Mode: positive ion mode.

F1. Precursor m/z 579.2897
576.4126=0.06
405.1740=0.06
397.0885=0.05 <C19H18NaO8+>
372.1735=0.05
348.0880=0.05
345.2339=0.07
332.8604=0.06
327.2285=0.08
323.2838=0.06
323.2473=0.06
321.2534=0.06
321.1964=0.06
319.0282=0.05
312.2046=0.06
310.2724=0.05
307.2176=0.07
307.1536=0.05
303.1512=0.05
302.9147=0.06
302.1440=0.26
301.2151=0.05
301.1398=1.00 <C16H22NaO4+>
297.2380=0.05 <C16H34NaO3+>
293.2149=0.06
287.1324=0.05
284.8130=0.05
283.2655=0.10 <C18H35O2+>
277.2052=0.05
275.2239=0.05 <C15H31O4+>
233.1127=0.05 <C12H18NaO3+>
212.1006=0.07
210.1886=0.05
158.9953=0.05
146.9053=0.06
137.1306=0.05
111.1125=0.05
Call: Likely formula C16H22O4 ([2M+Na]+, ion C32H44NaO8+). Another ion of the same compound would help confirm this. Confidence 0.71. Retention 6.6 min.

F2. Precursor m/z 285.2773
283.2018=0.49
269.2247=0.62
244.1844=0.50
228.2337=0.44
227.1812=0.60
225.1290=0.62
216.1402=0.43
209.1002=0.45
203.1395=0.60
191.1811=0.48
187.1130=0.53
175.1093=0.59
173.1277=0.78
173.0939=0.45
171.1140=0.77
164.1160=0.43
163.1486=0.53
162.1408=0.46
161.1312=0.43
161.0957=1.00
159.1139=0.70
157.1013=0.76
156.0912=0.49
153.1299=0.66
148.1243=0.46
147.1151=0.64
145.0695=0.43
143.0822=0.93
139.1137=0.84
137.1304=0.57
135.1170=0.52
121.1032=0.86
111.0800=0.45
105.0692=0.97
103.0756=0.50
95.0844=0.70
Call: Best ion formula, uncertain: C18H37O2+. A better scan would help confirm this. Some main peaks are unassigned, so the spectrum may be mixed. Retention 6.7 min.

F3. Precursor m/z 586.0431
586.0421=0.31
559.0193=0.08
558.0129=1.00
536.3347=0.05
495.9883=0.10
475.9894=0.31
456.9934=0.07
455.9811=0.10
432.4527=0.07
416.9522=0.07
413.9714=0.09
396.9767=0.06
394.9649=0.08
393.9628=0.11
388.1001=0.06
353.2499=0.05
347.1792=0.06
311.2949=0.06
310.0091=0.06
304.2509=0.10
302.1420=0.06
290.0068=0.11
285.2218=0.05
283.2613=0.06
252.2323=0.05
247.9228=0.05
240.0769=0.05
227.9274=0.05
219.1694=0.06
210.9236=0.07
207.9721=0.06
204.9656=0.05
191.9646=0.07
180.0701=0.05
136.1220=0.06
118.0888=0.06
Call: Precursor loses C2H4 to 558.0129. Formula candidates: C15H23N3NaO16P2+ (84% of fragment height). Retention 6.8 min.

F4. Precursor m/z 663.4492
663.4484=0.14 <precursor>
661.4258=0.20
622.0201=0.24
608.3963=0.31
607.3885=0.47 <C38H56O4P+ loss of C4H8>
552.3381=0.21
551.3256=0.56 <C34H48O4P+>
508.9901=0.13
496.2643=0.21
495.3142=0.14
495.2625=1.00 <C30H40O4P+>
475.9858=0.13
453.2833=0.14
446.7306=0.17
446.3148=0.14
439.2054=0.22 <C26H32O4P+>
403.3549=0.16
383.1427=0.34 <C22H24O4P+>
378.2912=0.14
375.2416=0.15
352.2497=0.17
351.2517=0.48
335.2305=0.17
332.2493=0.15
331.2553=0.14
328.2234=0.13
327.2325=0.14
322.2441=0.14
321.2743=0.13
319.2680=0.14
312.2954=0.14
301.1422=0.14
285.2149=0.14
273.1137=0.16
233.1973=0.19
167.1398=0.13
Call: Tentatively Tris(2,4-di-tert-butylphenyl)phosphate, CC(C)(C)c1ccc(OP(=O)(Oc2ccc(C(C)(C)C)cc2C(C)(C)C)Oc2ccc(C(C)(C)C)cc2C(C)(C)C)c(C(C)(C)C)c1 or a related isomer (C42H63O4P, [M+H]+). Confidence 0.58. Retention 6.9 min.
Chance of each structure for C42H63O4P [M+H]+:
Tris(2,4-di-tert-butylphenyl)phosphate, CC(C)(C)c1ccc(OP(=O)(Oc2ccc(C(C)(C)C)cc2C(C)(C)C)Oc2ccc(C(C)(C)C)cc2C(C)(C)C)c(C(C)(C)C)c1 (0.43)
tris(2,6-ditert-butylphenyl) phosphate, CC(C)(C)c1cccc(C(C)(C)C)c1OP(=O)(Oc1c(C(C)(C)C)cccc1C(C)(C)C)Oc1c(C(C)(C)C)cccc1C(C)(C)C (0.07)
none of these (0.50)

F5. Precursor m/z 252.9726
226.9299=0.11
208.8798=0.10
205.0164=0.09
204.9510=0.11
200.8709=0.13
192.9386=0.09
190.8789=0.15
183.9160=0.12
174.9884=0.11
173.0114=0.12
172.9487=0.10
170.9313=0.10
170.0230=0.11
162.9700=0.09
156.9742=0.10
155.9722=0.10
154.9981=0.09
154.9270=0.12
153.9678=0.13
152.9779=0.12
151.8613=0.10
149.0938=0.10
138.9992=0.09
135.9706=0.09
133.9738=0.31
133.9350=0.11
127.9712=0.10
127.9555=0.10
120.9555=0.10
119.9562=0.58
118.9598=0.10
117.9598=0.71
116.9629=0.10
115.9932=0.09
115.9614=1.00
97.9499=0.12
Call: Likely inorganic or metal-containing ion. A better scan would help confirm this. Confidence 0.77. Retention 8.0 min.

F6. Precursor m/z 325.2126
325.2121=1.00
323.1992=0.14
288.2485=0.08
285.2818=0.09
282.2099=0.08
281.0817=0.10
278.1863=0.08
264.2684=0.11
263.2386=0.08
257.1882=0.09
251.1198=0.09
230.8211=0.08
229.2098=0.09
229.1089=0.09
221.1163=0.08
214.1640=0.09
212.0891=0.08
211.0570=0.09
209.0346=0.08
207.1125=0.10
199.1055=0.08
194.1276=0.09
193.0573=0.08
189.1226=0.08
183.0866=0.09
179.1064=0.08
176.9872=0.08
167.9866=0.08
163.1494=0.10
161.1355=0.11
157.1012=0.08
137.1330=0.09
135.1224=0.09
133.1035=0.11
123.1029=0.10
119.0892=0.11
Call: Best ion formula, uncertain: C20H30NaO2+. Retention 10.5 min.

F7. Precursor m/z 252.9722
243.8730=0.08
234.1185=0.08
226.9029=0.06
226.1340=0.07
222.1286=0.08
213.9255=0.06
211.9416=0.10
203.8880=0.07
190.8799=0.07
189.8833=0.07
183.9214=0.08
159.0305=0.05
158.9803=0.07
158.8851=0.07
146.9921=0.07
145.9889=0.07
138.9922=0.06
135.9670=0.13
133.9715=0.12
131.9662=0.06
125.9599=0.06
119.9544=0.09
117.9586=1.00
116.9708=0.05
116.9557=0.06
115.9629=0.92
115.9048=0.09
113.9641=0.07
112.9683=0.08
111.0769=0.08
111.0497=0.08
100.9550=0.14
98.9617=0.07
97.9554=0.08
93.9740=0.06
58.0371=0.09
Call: Likely inorganic or metal-containing ion. A better scan would help confirm this. Confidence 0.75. Retention 12.0 min.

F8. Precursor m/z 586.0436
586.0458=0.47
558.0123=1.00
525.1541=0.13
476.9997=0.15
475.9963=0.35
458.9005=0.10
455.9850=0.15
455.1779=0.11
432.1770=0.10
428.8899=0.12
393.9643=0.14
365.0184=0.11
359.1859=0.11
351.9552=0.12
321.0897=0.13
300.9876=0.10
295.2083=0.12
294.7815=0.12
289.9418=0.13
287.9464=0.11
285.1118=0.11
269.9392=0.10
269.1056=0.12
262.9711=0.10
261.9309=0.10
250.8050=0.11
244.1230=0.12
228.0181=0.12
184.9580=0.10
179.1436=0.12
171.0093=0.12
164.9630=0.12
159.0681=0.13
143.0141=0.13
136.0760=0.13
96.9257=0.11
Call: Precursor loses C2H4 to 558.0123. Formula candidates: C15H23N3NaO16P2+ (87% of fragment height). Retention 13.9 min.

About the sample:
Mass spectrometer: maXis
Run type: blank
Study: Cave Bacteria Metabolic Profiling
